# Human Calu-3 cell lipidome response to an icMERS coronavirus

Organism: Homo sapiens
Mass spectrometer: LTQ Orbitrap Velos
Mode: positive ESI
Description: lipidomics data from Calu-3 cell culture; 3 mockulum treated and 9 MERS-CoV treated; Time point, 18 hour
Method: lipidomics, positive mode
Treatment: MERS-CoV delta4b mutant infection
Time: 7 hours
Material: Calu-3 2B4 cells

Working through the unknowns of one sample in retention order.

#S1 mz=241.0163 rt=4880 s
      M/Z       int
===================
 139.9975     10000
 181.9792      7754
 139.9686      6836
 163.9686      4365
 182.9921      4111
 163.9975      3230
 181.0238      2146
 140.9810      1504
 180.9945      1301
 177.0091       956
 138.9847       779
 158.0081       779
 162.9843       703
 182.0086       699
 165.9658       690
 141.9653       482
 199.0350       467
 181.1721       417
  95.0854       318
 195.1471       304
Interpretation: Likely calcium adduct ion: CaC4H13N2O5S+. Confidence 0.69.

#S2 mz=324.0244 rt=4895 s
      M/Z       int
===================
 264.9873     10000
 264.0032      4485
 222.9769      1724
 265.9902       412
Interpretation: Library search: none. Tentative formulas, best first: C11H12NNaO7P+ (86% of fragment height). Mass differences fit C2H4O2 to 264.0032.

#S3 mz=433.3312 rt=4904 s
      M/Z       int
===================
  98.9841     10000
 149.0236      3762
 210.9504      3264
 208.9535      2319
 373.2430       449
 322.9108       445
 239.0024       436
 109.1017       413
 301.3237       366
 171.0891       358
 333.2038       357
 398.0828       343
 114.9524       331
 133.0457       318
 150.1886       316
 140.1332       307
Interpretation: Ion formula probably C27H45O4+. A better scan would help confirm this. Some main peaks are unassigned, so the spectrum may be mixed.

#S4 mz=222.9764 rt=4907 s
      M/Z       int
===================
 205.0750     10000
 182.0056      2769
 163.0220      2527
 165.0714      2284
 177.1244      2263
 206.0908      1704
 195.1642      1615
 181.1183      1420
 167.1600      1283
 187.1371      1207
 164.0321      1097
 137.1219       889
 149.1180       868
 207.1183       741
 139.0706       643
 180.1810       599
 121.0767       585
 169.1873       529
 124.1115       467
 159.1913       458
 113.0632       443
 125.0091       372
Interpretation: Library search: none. No confident formula.

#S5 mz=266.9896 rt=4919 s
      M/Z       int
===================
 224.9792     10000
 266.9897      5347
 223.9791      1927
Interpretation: Likely inorganic or metal-containing ion. Confidence 0.80.

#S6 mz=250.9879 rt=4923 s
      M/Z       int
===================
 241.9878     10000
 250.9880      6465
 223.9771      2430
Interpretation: Likely inorganic or metal-containing ion. Confidence 0.80.

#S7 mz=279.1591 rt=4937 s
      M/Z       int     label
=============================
 149.0235     10000 C8H5O3+
 109.1010      2193  C8H13+
 261.1452      2013
  95.0851      1488  C7H11+
 267.8363      1153
 137.1365      1092
Interpretation: Likely formula C16H22O4 ([M+H]+, ion C16H23O4+). Confidence 0.95.
Structure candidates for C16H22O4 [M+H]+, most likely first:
Dibutyl phthalate, CCCCOC(=O)c1ccccc1C(=O)OCCCC 0.30
Diisobutyl phthalate, CC(C)COC(=O)c1ccccc1C(=O)OCC(C)C 0.07
MEHP, CCCCC(CC)COC(=O)c1ccccc1C(=O)O 0.05
not listed 0.58

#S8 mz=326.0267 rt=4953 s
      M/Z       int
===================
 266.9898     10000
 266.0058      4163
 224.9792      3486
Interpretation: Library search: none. Tentative formulas, best first: C9H13NO10P+ (86% of fragment height); C14H7F3NO5+ (88% of fragment height); C12H12N3O4S2+ (92% of fragment height). Mass differences fit C2H4O2 to 266.0058.

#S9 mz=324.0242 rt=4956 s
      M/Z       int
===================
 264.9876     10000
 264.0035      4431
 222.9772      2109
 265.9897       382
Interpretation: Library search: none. Tentative formulas, best first: C6H16NO10P2+ (79% of fragment height). Mass differences fit C2H4O2 to 264.0035.

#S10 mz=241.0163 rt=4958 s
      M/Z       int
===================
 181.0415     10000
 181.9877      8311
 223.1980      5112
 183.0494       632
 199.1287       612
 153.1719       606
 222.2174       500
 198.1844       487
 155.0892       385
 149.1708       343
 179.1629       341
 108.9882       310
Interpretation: Likely inorganic or metal-containing ion. A better scan would help confirm this. Confidence 0.78.

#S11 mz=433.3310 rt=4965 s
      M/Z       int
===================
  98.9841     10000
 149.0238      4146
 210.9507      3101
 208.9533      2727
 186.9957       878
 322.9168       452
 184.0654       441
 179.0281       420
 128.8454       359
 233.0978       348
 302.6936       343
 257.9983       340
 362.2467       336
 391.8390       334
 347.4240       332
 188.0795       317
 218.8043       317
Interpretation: Ion formula probably C27H45O4+. A better scan would help confirm this. Some main peaks are unassigned, so the spectrum may be mixed.

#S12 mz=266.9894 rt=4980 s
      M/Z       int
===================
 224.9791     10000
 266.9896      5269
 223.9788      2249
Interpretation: Likely inorganic or metal-containing ion. Confidence 0.80.

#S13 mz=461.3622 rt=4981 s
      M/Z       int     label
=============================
 149.0235     10000 C8H5O3+
 183.0717       704
 309.7778       691
 405.4996       677
 374.0341       655
 457.9496       645
 445.4857       586
 372.9939       563
 114.0165       489
Interpretation: Ion formula probably C29H49O4+. Likely class: Benzene and substituted derivatives. Confidence 0.65.
Structure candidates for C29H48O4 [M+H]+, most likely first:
1-O-decyl 2-O-undecyl benzene-1,2-dicarboxylate, CCCCCCCCCCCOC(=O)c1ccccc1C(=O)OCCCCCCCCCC 0.17
1-O-decyl 2-O-(9-methyldecyl) benzene-1,2-dicarboxylate, CCCCCCCCCCOC(=O)c1ccccc1C(=O)OCCCCCCCCC(C)C 0.06
1-O-hexadecyl 2-O-(3-methylbutyl) benzene-1,2-dicarboxylate, CCCCCCCCCCCCCCCCOC(=O)c1ccccc1C(=O)OCCC(C)C 0.04
2-O-(8-methylnonyl) 1-O-undecyl benzene-1,2-dicarboxylate, CCCCCCCCCCCOC(=O)c1ccccc1C(=O)OCCCCCCCC(C)C 0.04
2-O-hexan-3-yl 1-O-pentadecyl benzene-1,2-dicarboxylate, CCCCCCCCCCCCCCCOC(=O)c1ccccc1C(=O)OC(CC)CCC 0.03
not listed 0.66

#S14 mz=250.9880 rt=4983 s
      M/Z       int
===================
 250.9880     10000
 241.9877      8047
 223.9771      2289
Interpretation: Likely inorganic or metal-containing ion. Confidence 0.80.

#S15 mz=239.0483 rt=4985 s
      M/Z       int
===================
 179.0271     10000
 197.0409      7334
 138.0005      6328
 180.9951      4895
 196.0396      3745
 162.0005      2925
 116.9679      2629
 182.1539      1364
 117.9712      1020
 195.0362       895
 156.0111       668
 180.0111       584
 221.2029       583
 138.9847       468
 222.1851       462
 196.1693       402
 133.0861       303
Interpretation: Likely inorganic or metal-containing ion. A better scan would help confirm this. Confidence 0.78.

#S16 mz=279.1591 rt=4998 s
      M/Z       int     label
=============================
 149.0237     10000 C8H5O3+
 261.2195      3526
 121.1004      2355  C9H13+
 261.1812      2093
 137.0957      2060 C9H13O+
 123.1166      2006  C9H15+
 173.9062      1724
 109.1018      1656  C8H13+
 191.1061      1611 C12H15O2+ (C4H8O2 lost)
  90.0253      1516
 134.1166      1418
 117.0202      1392
Interpretation: Likely formula C16H22O4 ([M+H]+, ion C16H23O4+). Likely class: Benzene and substituted derivatives. Confidence 0.81.
Structure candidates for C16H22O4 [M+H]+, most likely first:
Dibutyl phthalate, CCCCOC(=O)c1ccccc1C(=O)OCCCC 0.13
Diisobutyl phthalate, CC(C)COC(=O)c1ccccc1C(=O)OCC(C)C 0.05
not listed 0.82

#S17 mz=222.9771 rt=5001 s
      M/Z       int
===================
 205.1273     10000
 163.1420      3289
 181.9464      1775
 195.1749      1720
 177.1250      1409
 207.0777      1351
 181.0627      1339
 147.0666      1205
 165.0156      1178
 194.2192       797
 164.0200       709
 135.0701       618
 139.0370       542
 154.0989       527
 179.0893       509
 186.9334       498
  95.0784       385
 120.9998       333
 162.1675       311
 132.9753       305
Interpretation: Likely inorganic or metal-containing ion. A better scan would help confirm this. Confidence 0.78.

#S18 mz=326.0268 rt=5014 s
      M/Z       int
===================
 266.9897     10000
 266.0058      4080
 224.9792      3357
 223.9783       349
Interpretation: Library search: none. Tentative formulas, best first: C14H7F3NO5+ (87% of fragment height). Mass differences fit C2H4O2 to 266.0058.

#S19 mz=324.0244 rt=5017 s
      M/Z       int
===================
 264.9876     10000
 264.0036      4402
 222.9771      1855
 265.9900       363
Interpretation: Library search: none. Tentative formulas, best first: C8H16KNO8P+ (79% of fragment height). Top candidate: [M+K]+ of C8H16NO8P. Assuming C8H16KNO8P+: main product ions: 264.9876 C6H11KO7P+, 264.0036 C6H12KNO6P+, 222.9771 C4H9KO6P+. Mass differences fit C2H4O2 to 264.0036.

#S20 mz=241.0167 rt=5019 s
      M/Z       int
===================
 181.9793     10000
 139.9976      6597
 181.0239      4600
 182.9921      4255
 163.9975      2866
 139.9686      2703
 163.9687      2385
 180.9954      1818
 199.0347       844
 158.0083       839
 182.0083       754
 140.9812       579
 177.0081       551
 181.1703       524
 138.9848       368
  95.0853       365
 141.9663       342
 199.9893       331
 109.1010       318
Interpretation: Likely calcium adduct ion: CaC4H13N2O5S+. Confidence 0.69.

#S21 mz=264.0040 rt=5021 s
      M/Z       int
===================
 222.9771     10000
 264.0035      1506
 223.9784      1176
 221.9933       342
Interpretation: Likely inorganic or metal-containing ion. Confidence 0.80.

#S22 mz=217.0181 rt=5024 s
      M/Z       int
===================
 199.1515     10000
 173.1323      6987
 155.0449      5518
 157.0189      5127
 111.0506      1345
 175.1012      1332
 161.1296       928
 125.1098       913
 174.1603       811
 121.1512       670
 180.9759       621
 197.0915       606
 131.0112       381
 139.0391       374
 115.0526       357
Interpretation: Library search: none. No confident formula.
